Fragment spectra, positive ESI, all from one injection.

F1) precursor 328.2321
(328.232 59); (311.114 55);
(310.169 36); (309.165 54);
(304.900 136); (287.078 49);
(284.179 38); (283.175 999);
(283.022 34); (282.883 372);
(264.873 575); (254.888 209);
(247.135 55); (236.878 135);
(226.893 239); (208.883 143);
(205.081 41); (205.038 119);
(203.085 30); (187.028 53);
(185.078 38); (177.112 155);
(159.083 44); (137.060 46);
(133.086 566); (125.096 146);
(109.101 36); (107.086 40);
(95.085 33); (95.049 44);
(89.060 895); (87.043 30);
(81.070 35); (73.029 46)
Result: Tentative composition C14H34NO7+. Eluted at 54 s.
Chance of each structure for C14H30O7 [M+NH4]+: 0.28 CCOCCOCCOCCOCCOCCOCCO | 0.07 CCC(O)COCCOCCOCCOCCOCCO | 0.65 something else
Peaks: 73.029 C3H5O2+ | 89.060 C4H9O2+ | 95.049 C6H7O+ | 133.086 C6H13O3+ | 137.060 C8H9O2+ | 177.112 C8H17O4+ | 283.175 C12H27O7+ (C2H7N lost) | 328.232 C14H34NO7+ (precursor)

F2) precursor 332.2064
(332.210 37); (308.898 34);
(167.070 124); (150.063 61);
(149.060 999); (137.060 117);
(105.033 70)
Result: Likely formula C16H26O6 ([M+NH4]+, ion C16H30NO6+). This scan alone may not settle the call. Eluted at 54 s.
Peaks: 105.033 C7H5O+ | 137.060 C8H9O2+ | 149.060 C9H9O2+ | 167.070 C9H11O3+ | 332.210 C16H30NO6+ (precursor)

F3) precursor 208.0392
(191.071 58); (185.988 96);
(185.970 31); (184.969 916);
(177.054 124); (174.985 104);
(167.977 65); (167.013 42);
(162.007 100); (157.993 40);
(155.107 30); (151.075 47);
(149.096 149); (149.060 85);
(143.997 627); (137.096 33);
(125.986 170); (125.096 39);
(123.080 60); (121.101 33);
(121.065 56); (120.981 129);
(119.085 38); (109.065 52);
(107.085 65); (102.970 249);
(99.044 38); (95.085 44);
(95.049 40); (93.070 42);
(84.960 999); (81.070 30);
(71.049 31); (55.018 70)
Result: Small ions: 55.018 C3H3O+. Eluted at 55 s.

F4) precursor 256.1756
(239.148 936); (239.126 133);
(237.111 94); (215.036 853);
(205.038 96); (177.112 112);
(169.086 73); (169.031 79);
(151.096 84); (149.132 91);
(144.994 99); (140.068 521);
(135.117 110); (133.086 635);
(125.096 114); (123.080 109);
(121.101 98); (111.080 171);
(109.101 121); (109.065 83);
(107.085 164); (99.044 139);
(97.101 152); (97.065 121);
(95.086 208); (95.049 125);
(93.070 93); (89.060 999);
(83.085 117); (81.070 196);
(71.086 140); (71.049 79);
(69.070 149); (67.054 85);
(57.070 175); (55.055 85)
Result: [M+NH4]+ of C10H22O6; probably pentaethylene glycol, OCCOCCOCCOCCOCCO or a near isomer. Eluted at 55 s.
Chance of each structure for C10H22O6 [M+NH4]+: 0.34 pentaethylene glycol, OCCOCCOCCOCCOCCO | 0.66 something else
Peaks: 55.055 C4H7+ | 57.070 C4H9+ | 67.054 C5H7+ | 69.070 C5H9+ | 71.049 C4H7O+ | 71.086 C5H11+ | 81.070 C6H9+ | 83.085 C6H11+ | 89.060 C4H9O2+ | 93.070 C7H9+ | 95.049 C6H7O+ | 95.086 C7H11+ | 97.065 C6H9O+ | 97.101 C7H13+ | 99.044 C5H7O2+ | 107.085 C8H11+ | 109.065 C7H9O+ | 109.101 C8H13+ | 111.080 C7H11O+ | 123.080 C8H11O+ | 133.086 C6H13O3+ | 151.096 C6H15O4+ | 177.112 C8H17O4+ (C2H9NO2 lost) | 239.148 C10H23O6+ (NH3 lost)

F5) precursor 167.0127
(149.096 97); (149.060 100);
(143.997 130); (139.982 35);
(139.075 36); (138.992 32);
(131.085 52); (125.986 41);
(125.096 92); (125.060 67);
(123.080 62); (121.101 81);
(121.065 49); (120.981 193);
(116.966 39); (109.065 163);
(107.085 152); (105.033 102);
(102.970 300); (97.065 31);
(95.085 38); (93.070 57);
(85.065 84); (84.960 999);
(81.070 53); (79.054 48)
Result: Likely calcium adduct ion: CaC5H7N2O2+. Eluted at 56 s.

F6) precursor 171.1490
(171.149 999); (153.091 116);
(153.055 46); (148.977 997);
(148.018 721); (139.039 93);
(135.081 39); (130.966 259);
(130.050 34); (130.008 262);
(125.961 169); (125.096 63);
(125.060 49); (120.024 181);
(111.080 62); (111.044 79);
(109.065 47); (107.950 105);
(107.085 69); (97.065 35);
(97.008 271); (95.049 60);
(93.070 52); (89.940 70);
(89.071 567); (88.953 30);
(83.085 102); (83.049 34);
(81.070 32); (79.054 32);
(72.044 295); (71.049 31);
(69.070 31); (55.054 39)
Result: Tentative composition C9H19N2O+. This scan alone may not settle the call. Much of the strong signal is not assigned to this ion. Eluted at 56 s.

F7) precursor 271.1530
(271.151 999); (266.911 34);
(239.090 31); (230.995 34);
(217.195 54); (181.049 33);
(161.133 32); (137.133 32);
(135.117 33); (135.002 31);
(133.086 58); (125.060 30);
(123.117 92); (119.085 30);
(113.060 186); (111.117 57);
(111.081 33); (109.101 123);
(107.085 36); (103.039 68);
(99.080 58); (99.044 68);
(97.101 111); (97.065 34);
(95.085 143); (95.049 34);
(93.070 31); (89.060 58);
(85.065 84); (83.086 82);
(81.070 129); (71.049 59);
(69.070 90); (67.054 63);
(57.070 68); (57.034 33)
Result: Losses from the precursor: C6H10O5 to 109.101. Small ions: 161.133 C12H17+, 137.133 C10H17+, 135.117 C10H15+, 133.086 C6H13O3+, 125.060 C7H9O2+, 123.117 C9H15+, 119.085 C9H11+, 113.060 C6H9O2+, 111.117 C8H15+, 111.081 C7H11O+, 109.101 C8H13+, 107.085 C8H11+, 103.039 C4H7O3+, 99.080 C6H11O+, 99.044 C5H7O2+, 97.101 C7H13+, 97.065 C6H9O+, 95.085 C7H11+, 95.049 C6H7O+, 93.070 C7H9+, 89.060 C4H9O2+, 85.065 C5H9O+, 83.086 C6H11+, 81.070 C6H9+, 71.049 C4H7O+, 69.070 C5H9+, 67.054 C5H7+, 57.070 C4H9+, 57.034 C3H5O+. Ranked ion formulas (unconfirmed): C14H23O5+ 0.43. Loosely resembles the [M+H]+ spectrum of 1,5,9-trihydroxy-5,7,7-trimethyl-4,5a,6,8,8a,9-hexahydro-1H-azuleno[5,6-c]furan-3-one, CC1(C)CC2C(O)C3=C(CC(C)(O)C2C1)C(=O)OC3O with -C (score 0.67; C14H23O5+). Eluted at 56 s.

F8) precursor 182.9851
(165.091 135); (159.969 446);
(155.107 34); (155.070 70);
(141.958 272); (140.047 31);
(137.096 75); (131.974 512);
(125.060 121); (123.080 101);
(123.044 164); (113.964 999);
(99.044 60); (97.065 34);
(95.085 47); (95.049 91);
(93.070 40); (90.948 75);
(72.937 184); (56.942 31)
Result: Likely iron adduct ion: FeC5H7N2O2+. This scan alone may not settle the call. Eluted at 57 s.

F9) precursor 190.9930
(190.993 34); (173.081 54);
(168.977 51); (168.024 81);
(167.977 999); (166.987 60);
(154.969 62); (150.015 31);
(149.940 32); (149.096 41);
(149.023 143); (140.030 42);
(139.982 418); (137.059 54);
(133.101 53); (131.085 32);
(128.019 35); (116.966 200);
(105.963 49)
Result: Likely inorganic or metal-containing ion. Eluted at 57 s.

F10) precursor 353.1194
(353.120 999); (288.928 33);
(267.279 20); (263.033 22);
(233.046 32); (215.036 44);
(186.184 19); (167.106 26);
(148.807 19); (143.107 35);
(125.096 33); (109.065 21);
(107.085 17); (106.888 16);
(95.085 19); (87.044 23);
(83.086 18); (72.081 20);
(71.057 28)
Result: Tentative composition C15H22NaO8+. This scan alone may not settle the call. Eluted at 57 s.

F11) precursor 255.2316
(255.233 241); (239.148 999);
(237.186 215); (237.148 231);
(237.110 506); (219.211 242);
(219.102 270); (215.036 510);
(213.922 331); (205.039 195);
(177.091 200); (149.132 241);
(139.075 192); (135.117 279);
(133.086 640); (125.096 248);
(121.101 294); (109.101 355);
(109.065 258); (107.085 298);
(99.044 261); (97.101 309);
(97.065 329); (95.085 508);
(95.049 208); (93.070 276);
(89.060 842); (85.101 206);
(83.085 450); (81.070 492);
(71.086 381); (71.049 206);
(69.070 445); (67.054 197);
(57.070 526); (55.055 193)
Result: The ion is C16H31O2+. Eluted at 57 s.
Peaks: 55.055 C4H7+ | 57.070 C4H9+ | 67.054 C5H7+ | 69.070 C5H9+ | 71.049 C4H7O+ | 71.086 C5H11+ | 81.070 C6H9+ | 83.085 C6H11+ | 85.101 C6H13+ | 93.070 C7H9+ | 95.049 C6H7O+ | 95.085 C7H11+ | 97.065 C6H9O+ | 97.101 C7H13+ | 99.044 C5H7O2+ | 107.085 C8H11+ | 109.065 C7H9O+ | 109.101 C8H13+ | 135.117 C10H15+ | 219.211 C16H27+ (2 H2O lost) | 255.233 C16H31O2+ (precursor)

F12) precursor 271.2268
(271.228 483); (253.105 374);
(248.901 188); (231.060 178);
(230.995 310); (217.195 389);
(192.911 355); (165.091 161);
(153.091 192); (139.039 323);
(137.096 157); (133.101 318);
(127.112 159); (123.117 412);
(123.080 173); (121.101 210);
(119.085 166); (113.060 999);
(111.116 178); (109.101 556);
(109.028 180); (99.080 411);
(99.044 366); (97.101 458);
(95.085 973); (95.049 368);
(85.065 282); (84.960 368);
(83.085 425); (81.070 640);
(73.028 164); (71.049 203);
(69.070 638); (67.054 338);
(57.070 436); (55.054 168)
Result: Tentative composition C16H31O3+. Eluted at 58 s.
Peaks: 55.054 C4H7+ | 57.070 C4H9+ | 67.054 C5H7+ | 69.070 C5H9+ | 71.049 C4H7O+ | 73.028 C3H5O2+ | 81.070 C6H9+ | 83.085 C6H11+ | 85.065 C5H9O+ | 95.049 C6H7O+ | 95.085 C7H11+ | 97.101 C7H13+ | 99.044 C5H7O2+ | 99.080 C6H11O+ | 109.101 C8H13+ | 111.116 C8H15+ | 113.060 C6H9O2+ | 119.085 C9H11+ | 123.080 C8H11O+ | 123.117 C9H15+ | 127.112 C8H15O+ | 133.101 C10H13+ | 137.096 C9H13O+ | 217.195 C16H25+ (3 H2O lost) | 271.228 C16H31O3+ (precursor)

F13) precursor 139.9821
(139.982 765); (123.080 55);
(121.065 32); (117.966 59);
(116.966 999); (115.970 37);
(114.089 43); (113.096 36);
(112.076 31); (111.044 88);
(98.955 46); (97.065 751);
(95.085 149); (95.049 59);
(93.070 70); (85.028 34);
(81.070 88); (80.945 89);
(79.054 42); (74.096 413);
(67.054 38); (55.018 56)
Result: Unknown. Eluted at 58 s.

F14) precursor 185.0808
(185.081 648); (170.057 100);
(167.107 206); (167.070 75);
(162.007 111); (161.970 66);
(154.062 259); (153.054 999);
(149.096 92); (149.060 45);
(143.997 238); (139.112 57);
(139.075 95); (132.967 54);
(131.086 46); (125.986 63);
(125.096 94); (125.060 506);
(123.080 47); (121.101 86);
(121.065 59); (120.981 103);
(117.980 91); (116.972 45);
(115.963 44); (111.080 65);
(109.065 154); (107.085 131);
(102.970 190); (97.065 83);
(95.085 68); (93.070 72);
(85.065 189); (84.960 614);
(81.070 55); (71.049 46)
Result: Likely formula C9H12O4 ([M+H]+, ion C9H13O4+). Eluted at 58 s.
Peaks: 71.049 C4H7O+ | 81.070 C6H9+ | 85.065 C5H9O+ | 93.070 C7H9+ (C2H4O4 lost) | 95.085 C7H11+ (C2H2O4 lost) | 97.065 C6H9O+ (C3H4O3 lost) | 107.085 C8H11+ (CH2O4 lost) | 109.065 C7H9O+ (C2H4O3 lost) | 111.080 C7H11O+ (C2H2O3 lost) | 121.065 C8H9O+ (CH2O2 + H2O lost) | 123.080 C8H11O+ (CH2O3 lost) | 125.060 C7H9O2+ (C2H4O2 lost) | 139.075 C8H11O2+ (CH2O2 lost) | 149.060 C9H9O2+ (2 H2O lost) | 153.054 C8H9O3+ (CH4O lost) | 154.062 C8H10O3+• | 167.070 C9H11O3+ (H2O lost) | 170.057 C8H10O4+• | 185.081 C9H13O4+ (precursor)

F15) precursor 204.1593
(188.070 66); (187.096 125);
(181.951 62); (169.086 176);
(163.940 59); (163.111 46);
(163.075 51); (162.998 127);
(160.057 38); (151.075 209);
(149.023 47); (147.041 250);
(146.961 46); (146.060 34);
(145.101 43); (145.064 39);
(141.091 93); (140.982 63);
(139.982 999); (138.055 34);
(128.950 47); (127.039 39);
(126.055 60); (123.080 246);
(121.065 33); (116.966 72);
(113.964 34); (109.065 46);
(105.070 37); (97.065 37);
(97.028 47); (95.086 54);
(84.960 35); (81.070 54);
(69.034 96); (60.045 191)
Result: Tentative composition C10H22NO3+. This scan alone may not settle the call. Much of the strong signal is not assigned to this ion. Eluted at 61 s.

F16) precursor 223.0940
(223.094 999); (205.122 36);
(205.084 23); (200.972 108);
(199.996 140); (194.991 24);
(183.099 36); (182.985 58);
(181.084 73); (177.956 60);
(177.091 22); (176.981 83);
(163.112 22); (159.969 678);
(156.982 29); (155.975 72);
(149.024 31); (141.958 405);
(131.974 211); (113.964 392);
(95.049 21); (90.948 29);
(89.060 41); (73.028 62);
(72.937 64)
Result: Tentative composition C10H16NaO4+. Another ion of the same compound would help confirm this. Much of the strong signal is not assigned to this ion. Eluted at 61 s.

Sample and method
Source given for the study: built environment
MS platform: Q Exactive
Method: C18 positive ESI Q Exactive Plus
Extract: 50% ethanol
Project: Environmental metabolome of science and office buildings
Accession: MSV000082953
